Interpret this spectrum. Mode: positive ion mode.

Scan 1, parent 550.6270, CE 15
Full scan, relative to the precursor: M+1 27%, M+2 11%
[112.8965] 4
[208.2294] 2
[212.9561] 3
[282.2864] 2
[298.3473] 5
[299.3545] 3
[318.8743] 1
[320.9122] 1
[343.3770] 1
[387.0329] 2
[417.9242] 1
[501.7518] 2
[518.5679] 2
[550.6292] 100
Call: Best ion formula, uncertain: C38H80N+. Elutes at 0.5 min.

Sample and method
Instrument: Waters SYNAPT G2-S
